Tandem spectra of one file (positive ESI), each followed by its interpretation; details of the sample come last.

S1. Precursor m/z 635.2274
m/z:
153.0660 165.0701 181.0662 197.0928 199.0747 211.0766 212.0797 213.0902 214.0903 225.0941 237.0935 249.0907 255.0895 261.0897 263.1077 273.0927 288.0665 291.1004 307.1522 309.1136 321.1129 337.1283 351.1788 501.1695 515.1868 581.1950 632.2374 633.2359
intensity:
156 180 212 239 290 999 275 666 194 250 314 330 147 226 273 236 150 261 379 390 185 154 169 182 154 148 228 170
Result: Mass differences fit 3 H2O to 581.1950. No formula scored well. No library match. Observed at 3.4 min.

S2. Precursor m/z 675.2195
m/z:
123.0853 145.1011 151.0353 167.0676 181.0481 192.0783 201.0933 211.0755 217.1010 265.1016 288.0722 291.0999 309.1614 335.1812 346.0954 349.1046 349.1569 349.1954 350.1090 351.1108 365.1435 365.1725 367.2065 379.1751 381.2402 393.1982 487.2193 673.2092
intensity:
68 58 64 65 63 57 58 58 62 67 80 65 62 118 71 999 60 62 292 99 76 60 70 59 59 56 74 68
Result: Small ions: 145.1011 C11H13+. No formula scored well. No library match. Observed at 3.5 min.

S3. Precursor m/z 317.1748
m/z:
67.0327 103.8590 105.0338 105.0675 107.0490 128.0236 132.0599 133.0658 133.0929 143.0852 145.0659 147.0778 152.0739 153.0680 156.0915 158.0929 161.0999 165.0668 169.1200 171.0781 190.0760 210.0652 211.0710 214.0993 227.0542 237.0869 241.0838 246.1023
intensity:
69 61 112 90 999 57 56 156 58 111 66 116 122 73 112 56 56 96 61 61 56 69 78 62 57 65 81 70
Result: Ion C19H25O4+, likely [M+H]+ of C19H24O4; structure open. Observed at 3.8 min.
Peak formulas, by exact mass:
  143.0852 = C11H11+
  107.0490 = C7H7O+
  105.0338 = C7H5O+

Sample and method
Study organism: Homo sapiens
Acquired on: maXis
Study design: Swab samples were collected from a laptop surface and analysed by LC-MS/MS to profile surface chemistry.
Preparation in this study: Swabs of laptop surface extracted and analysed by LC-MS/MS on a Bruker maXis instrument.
Setting: laptop surface
Material: laptop surface swab
Dataset: laptop v3
Accession: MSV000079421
